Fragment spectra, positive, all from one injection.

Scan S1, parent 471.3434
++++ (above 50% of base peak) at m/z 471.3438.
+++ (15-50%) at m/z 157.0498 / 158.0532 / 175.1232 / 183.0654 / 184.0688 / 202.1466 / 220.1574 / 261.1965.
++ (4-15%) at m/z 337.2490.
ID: Low-mass fragments fit 157.0498 C7H9O4+. Retention 6.4 min.

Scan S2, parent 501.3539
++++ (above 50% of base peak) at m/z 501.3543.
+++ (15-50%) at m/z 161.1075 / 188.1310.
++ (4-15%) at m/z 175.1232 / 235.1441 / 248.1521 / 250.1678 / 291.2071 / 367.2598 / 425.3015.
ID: Tentative formulas, best first: C26H49N2O7+ (score 0.61, explains 91%). Under C26H49N2O7+: fragments: 425.3015 C23H41N2O5+, 367.2598 C20H35N2O4+, 235.1441 C13H19N2O2+, 175.1232 C11H15N2+, 161.1075 C10H13N2+. Retention 6.5 min.

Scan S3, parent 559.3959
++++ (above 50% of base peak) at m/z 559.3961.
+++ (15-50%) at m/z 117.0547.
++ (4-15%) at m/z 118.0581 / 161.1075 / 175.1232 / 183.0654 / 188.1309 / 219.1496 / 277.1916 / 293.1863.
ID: Tentative formulas, best first: C29H55N2O8+ (score 0.77, explains 95%). The first would be C29H54N2O8 as [M+H]+. Under C29H55N2O8+: main product ions: 293.1863 C16H25N2O3+, 277.1916 C16H25N2O2+, 219.1496 C13H19N2O+, 183.0654 C9H11O4+, 175.1232 C11H15N2+, 161.1075 C10H13N2+, 117.0547 C5H9O3+. Retention 6.5 min.

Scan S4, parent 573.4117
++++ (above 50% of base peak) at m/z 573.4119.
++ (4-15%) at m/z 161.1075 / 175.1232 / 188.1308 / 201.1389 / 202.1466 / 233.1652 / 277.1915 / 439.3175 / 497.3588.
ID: Tentative formulas, best first: C30H57N2O8+ (score 0.66, explains 95%). Under C30H57N2O8+: fragments: 497.3588 C27H49N2O6+, 439.3175 C24H43N2O5+, 277.1915 C16H25N2O2+, 233.1652 C14H21N2O+, 201.1389 C13H17N2+, 175.1232 C11H15N2+, 161.1075 C10H13N2+. Retention 6.5 min.

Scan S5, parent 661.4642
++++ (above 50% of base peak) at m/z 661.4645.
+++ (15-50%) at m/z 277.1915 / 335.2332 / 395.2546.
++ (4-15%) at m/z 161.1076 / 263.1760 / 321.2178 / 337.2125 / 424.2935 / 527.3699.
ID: Low-mass fragments fit 161.1076 C10H13N2+. Retention 6.5 min.

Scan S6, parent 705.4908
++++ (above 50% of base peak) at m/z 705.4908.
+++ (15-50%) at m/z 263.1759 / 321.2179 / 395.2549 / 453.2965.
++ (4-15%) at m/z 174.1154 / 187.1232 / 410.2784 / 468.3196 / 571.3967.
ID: Unknown. Retention 6.6 min.

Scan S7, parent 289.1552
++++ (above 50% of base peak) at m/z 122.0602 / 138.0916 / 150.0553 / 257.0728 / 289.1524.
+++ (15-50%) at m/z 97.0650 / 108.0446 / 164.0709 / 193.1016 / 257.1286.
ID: Neutral losses: CH4O to 257.1286. Low-mass fragments fit 138.0916 C8H12NO+, 122.0602 C7H8NO+, 108.0446 C6H6NO+, 97.0650 C6H9O+. Retention 6.7 min.

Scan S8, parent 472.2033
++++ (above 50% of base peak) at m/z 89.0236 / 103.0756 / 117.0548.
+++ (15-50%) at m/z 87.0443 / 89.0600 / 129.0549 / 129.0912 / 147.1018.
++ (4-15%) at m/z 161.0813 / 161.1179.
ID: Best ion formula, uncertain: C18H34NO13+. Retention 6.9 min.
Fragment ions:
- 161.1179: C8H17O3+
- 161.0813: C7H13O4+
- 147.1018: C7H15O3+
- 129.0912: C7H13O2+
- 129.0549: C6H9O3+
- 117.0548: C5H9O3+
- 103.0756: C5H11O2+
- 89.0600: C4H9O2+
- 89.0236: C3H5O3+
- 87.0443: C4H7O2+

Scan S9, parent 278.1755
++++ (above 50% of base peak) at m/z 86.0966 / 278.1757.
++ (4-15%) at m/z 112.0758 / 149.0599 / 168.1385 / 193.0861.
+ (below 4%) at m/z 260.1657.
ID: [M+H]+ of C16H23NO3, probably O=C(CCCCc1ccc(O)c(O)c1)N1CCCCC1. Retention 6.9 min.
Possible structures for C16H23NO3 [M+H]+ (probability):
- O=C(CCCCc1ccc(O)c(O)c1)N1CCCCC1, p=80%
- none of these, p=20%
Fragment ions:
- 278.1757: C16H24NO3+ (precursor)
- 193.0861: C11H13O3+ from *C(=O)CCCCc1ccc(O)c(O)c1
- 168.1385: C10H18NO+ from *CCCCC(=O)N1CCCCC1
- 149.0599: C9H9O2+
- 112.0758: C6H10NO+ from *C(=O)N1CCCCC1
- 86.0966: C5H12N+ from *N1CCCCC1

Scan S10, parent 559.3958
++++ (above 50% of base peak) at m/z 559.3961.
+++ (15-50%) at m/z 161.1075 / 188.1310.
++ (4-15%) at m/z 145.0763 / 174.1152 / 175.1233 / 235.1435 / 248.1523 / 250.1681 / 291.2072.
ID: Tentative formulas, best first: C29H55N2O8+ (score 0.84, explains 91%). The first would be C29H54N2O8 as [M+H]+. Under C29H55N2O8+: assigned ions: 291.2072 C17H27N2O2+, 235.1435 C13H19N2O2+, 175.1233 C11H15N2+, 161.1075 C10H13N2+, 145.0763 C9H9N2+. Retention 7.0 min.

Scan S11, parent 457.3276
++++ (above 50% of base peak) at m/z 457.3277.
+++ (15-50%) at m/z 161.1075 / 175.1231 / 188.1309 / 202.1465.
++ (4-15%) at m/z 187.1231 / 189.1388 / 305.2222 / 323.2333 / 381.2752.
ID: Best ion formula, uncertain: C24H45N2O6+. Retention 7.0 min.
Fragment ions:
- 457.3277: C24H45N2O6+ (precursor)
- 381.2752: C21H37N2O4+ (C3H8O2 lost)
- 323.2333: C18H31N2O3+
- 202.1465: C13H18N2+•
- 189.1388: C12H17N2+
- 188.1309: C12H16N2+•
- 187.1231: C12H15N2+
- 175.1231: C11H15N2+
- 161.1075: C10H13N2+

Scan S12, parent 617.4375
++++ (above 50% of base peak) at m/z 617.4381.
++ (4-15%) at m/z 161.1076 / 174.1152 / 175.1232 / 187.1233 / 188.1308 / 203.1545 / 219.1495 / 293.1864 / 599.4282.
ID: Tentative formulas, best first: C32H61N2O9+ (score 0.41, explains 96%). Neutral losses: H2O to 599.4282. Low-mass fragments fit 161.1076 C10H13N2+. Retention 7.0 min.

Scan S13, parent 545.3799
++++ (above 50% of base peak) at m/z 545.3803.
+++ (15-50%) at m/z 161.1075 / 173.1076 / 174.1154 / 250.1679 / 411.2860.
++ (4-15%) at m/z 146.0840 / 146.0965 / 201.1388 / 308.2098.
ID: Best ion formula, uncertain: C28H53N2O8+. Retention 7.1 min.
Fragment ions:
- 545.3803: C28H53N2O8+ (precursor)
- 411.2860: C22H39N2O5+
- 308.2098: C17H28N2O3+•
- 250.1679: C14H22N2O2+•
- 201.1388: C13H17N2+
- 174.1154: C11H14N2+•
- 173.1076: C11H13N2+
- 161.1075: C10H13N2+
- 146.0965: C10H12N+
- 146.0840: C9H10N2+•

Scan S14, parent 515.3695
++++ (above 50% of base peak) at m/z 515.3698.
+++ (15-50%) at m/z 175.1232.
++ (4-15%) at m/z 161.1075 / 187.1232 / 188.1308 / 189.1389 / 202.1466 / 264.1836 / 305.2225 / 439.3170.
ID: Tentative formulas, best first: C27H51N2O7+ (score 0.66, explains 94%). Under C27H51N2O7+: fragment formulas: 439.3170 C24H43N2O5+, 189.1389 C12H17N2+, 187.1232 C12H15N2+, 175.1232 C11H15N2+, 161.1075 C10H13N2+. Retention 7.1 min.

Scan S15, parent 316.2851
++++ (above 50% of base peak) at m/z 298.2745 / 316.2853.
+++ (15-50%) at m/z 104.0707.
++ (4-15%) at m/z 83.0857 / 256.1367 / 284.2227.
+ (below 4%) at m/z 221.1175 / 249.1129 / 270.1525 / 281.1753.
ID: Ion C18H38NO3+, likely [M+H]+ of C18H37NO3; structure open. Retention 7.2 min.
Possible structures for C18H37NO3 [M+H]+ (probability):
- Prosopine, CC(O)CCCCCCCCCCC1CCC(O)C(CO)N1, p=14%
- 2-[2-hydroxytetradecyl(dimethyl)azaniumyl]acetate, CCCCCCCCCCCCC(O)C[N+](C)(C)CC(=O)[O-], p=3%
- none of these, p=83%
Fragment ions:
- 316.2853: C18H38NO3+ (precursor)
- 298.2745: C18H36NO2+ (H2O lost)
- 104.0707: C4H10NO2+
- 83.0857: C6H11+

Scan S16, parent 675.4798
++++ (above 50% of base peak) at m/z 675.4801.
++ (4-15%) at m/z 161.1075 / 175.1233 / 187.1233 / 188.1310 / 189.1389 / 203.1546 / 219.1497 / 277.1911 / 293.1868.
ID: Low-mass fragments fit 161.1075 C10H13N2+. Retention 7.4 min.

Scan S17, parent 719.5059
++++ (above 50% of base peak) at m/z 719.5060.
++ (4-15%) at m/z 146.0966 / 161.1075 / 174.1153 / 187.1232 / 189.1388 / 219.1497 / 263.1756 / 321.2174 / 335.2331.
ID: Low-mass fragments fit 161.1075 C10H13N2+, 146.0966 C10H12N+. Retention 7.5 min.

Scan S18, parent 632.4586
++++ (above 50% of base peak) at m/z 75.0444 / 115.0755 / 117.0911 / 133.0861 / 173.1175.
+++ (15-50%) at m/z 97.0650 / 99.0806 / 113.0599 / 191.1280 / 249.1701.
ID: Tentatively CC(O)COC(C)COC(C)COC(COCC(C)OCC(C)OC(C)CO)COCC(C)OCC(C)OC(C)CO or a related isomer (C30H62O12, [M+NH4]+). Retention 7.5 min.
Fragment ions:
- 249.1701: C12H25O5+
- 191.1280: C9H19O4+
- 173.1175: C9H17O3+
- 117.0911: C6H13O2+
- 115.0755: C6H11O2+
- 113.0599: C6H9O2+
- 99.0806: C6H11O+
- 97.0650: C6H9O+
- 75.0444: C3H7O2+

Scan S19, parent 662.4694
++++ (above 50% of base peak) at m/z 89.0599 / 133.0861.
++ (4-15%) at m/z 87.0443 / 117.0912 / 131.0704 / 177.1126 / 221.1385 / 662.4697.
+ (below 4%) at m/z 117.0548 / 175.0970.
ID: Ion C31H68NO13+, likely [M+NH4]+ of C31H64O13; structure open. Retention 7.5 min.
Possible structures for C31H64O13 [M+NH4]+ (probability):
- CCCCCCCOCCOCCOCCOCCOCCOCCOCCOCCOCCOCCOCCOCCO, p=18%
- CC(CO)OCC(C)OCC(C)OCC(C)OCC(C)OCC(C)OCC(C)OCCOCCOCCOCCOCCO (in silico), p=7%
- none of these, p=75%
Fragment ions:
- 662.4697: C31H68NO13+ (precursor)
- 221.1385: C10H21O5+
- 177.1126: C8H17O4+
- 131.0704: C6H11O3+
- 117.0912: C6H13O2+
- 89.0599: C4H9O2+
- 87.0443: C4H7O2+

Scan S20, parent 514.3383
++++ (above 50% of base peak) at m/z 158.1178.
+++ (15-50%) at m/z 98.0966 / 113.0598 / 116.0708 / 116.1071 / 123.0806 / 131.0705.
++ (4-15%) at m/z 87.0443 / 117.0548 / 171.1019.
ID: Tentative formulas, best first: C27H48NO8+ (score 0.86, explains 100%). Under C27H48NO8+: assigned ions: 171.1019 C9H15O3+, 158.1178 C8H16NO2+, 131.0705 C6H11O3+, 123.0806 C8H11O+, 117.0548 C5H9O3+, 113.0598 C6H9O2+, 87.0443 C4H7O2+. Retention 7.5 min.

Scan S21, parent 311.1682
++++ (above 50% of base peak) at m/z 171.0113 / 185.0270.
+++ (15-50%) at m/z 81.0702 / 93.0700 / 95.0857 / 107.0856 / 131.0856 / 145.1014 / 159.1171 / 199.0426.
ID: Tentative formulas, best first: C17H27O3S+ (score 0.78, explains 100%). Under C17H27O3S+: assigned ions: 199.0426 C9H11O3S+, 185.0270 C8H9O3S+, 171.0113 C7H7O3S+, 159.1171 C12H15+, 145.1014 C11H13+, 131.0856 C10H11+, 107.0856 C8H11+, 95.0857 C7H11+, 93.0700 C7H9+, 81.0702 C6H9+. Retention 7.5 min.

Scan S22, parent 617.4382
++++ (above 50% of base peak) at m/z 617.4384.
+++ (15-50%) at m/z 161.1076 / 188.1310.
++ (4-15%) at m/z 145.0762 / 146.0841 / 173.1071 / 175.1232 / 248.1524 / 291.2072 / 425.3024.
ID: Best ion formula, uncertain: C30H63O12+. The selected precursor is its M+2 isotope peak. Retention 7.5 min.

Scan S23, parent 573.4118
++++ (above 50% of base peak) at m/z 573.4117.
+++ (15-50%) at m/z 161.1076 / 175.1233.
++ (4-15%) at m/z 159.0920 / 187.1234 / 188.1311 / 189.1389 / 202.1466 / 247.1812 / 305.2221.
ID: Best ion formula, uncertain: C30H57N2O8+. Retention 7.6 min.
Fragment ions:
- 573.4117: C30H57N2O8+ (precursor)
- 305.2221: C18H29N2O2+
- 247.1812: C15H23N2O+
- 202.1466: C13H18N2+•
- 189.1389: C12H17N2+
- 188.1311: C12H16N2+•
- 187.1234: C12H15N2+
- 175.1233: C11H15N2+
- 161.1076: C10H13N2+
- 159.0920: C10H11N2+

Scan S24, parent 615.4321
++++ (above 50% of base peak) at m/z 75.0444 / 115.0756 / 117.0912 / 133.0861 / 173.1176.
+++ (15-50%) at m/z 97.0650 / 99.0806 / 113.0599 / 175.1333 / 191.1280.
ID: Tentatively CC(O)COC(C)COC(C)COC(COCC(C)OCC(C)OC(C)CO)COCC(C)OCC(C)OC(C)CO or a related isomer (C30H62O12, [M+H]+). Retention 7.6 min.
Possible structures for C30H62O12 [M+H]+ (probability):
- CC(O)COC(C)COC(C)COCC(COCC(C)OCC(C)OCC(C)O)OCC(C)OCC(C)OCC(C)O, p=7%
- CC(CO)OCC(C)OCC(C)OCC(C)OCC(C)OCC(C)OCC(C)OCC(C)OCC(C)OCC(O)CO (in silico), p=5%
- COCCOCC(O)COC(C)COC(C)COC(C)COC(C)COC(C)COC(C)COC(C)COC(C)CO, p=4%
- CC(O)COC(C)COC(C)COC(COCC(C)OCC(C)OC(C)CO)COCC(C)OCC(C)OC(C)CO, p=3%
- none of these, p=81%
Fragment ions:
- 191.1280: C9H19O4+
- 175.1333: C9H19O3+
- 173.1176: C9H17O3+
- 117.0912: C6H13O2+
- 115.0756: C6H11O2+
- 113.0599: C6H9O2+
- 99.0806: C6H11O+
- 97.0650: C6H9O+
- 75.0444: C3H7O2+

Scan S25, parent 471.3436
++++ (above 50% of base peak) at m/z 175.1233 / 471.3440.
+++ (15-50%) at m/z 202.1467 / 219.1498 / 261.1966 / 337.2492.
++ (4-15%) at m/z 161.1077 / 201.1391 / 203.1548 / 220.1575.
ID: Tentative formulas, best first: C25H47N2O6+ (score 0.46, explains 90%). Low-mass fragments fit 161.1077 C10H13N2+. Retention 7.6 min.

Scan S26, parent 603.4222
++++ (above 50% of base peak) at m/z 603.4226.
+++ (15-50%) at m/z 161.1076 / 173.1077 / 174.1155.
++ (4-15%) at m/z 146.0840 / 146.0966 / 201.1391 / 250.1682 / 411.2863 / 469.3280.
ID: Tentative formulas, best first: C31H59N2O9+ (score 0.46, explains 97%). Low-mass fragments fit 173.1077 C11H13N2+, 161.1076 C10H13N2+, 146.0966 C10H12N+. Retention 7.6 min.

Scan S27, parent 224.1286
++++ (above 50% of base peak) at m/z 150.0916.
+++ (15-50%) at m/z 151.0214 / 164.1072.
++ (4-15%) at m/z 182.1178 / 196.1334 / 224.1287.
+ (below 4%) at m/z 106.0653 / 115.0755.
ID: Best ion formula, uncertain: C12H18NO3+. Retention 7.8 min.
Fragment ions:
- 224.1287: C12H18NO3+ (precursor)
- 196.1334: C11H18NO2+ (CO lost)
- 182.1178: C10H16NO2+ (C2H2O lost)
- 164.1072: C10H14NO+ (C2H4O2 lost)
- 150.0916: C9H12NO+ (C3H6O2 lost)

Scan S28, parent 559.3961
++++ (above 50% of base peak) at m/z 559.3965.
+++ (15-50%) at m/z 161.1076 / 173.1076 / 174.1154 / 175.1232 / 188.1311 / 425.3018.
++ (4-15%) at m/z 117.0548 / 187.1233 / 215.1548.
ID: Tentative formulas, best first: C29H55N2O8+ (score 0.85, explains 96%). The first would be C29H54N2O8 as [M+H]+. Under C29H55N2O8+: main product ions: 425.3018 C23H41N2O5+, 215.1548 C14H19N2+, 187.1233 C12H15N2+, 175.1232 C11H15N2+, 173.1076 C11H13N2+, 161.1076 C10H13N2+, 117.0548 C5H9O3+. Retention 7.9 min.

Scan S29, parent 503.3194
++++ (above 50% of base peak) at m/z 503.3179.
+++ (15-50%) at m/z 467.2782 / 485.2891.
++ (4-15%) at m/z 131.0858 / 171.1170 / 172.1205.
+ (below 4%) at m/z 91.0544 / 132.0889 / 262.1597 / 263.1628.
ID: Ion formula C24H48NaO9+; adduct and structure open. This ion alone may not settle the call. Retention 8.1 min.

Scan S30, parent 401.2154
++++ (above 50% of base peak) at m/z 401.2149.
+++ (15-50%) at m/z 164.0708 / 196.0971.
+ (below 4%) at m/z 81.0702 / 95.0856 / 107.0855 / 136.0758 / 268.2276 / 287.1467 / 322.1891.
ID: Best ion formula, uncertain: C18H34NaO8+. This ion alone may not settle the call. Retention 8.1 min.

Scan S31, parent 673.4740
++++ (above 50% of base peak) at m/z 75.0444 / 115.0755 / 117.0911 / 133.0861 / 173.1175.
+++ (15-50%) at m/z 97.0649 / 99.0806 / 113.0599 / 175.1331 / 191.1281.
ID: Ion C33H69O13+, likely [M+H]+ of C33H68O13; structure open. Retention 8.2 min.
Possible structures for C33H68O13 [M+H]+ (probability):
- CC(COCC(C)OC(C)COCC(C)OC(C)CO)OCC(O)COCC(C)OCC(C)OC(C)COCC(C)OC(C)CO, p=10%
- none of these, p=90%
Fragment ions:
- 191.1281: C9H19O4+
- 175.1331: C9H19O3+
- 173.1175: C9H17O3+
- 117.0911: C6H13O2+
- 115.0755: C6H11O2+
- 113.0599: C6H9O2+
- 99.0806: C6H11O+
- 97.0649: C6H9O+
- 75.0444: C3H7O2+

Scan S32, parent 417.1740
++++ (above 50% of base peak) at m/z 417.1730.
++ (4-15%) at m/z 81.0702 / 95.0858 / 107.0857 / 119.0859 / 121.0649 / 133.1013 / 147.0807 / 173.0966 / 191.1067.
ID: Best ion formula, uncertain: C17H30NaO10+. This ion alone may not settle the call. Retention 8.2 min.
Fragment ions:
- 417.1730: C17H30NaO10+ (precursor)
- 191.1067: C12H15O2+
- 173.0966: C12H13O+
- 147.0807: C10H11O+
- 121.0649: C8H9O+
- 119.0859: C9H11+
- 107.0857: C8H11+
- 95.0858: C7H11+
- 81.0702: C6H9+

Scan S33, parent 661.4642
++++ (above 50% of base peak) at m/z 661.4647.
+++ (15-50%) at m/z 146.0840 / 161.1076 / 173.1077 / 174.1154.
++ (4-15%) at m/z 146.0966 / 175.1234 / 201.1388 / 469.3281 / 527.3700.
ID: Tentative formulas, best first: C34H65N2O10+ (score 0.14, explains 100%). Low-mass fragments fit 173.1077 C11H13N2+, 161.1076 C10H13N2+, 146.0966 C10H12N+. Retention 8.2 min.

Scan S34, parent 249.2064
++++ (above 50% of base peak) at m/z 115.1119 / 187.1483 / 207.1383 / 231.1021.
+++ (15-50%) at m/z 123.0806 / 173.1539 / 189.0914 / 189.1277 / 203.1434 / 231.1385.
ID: Ion C13H29O4+, likely [M+H]+ of C13H28O4; structure open. Retention 8.3 min.

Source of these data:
Source given for the study: environmental samples
Instrument: Q Exactive
Sample: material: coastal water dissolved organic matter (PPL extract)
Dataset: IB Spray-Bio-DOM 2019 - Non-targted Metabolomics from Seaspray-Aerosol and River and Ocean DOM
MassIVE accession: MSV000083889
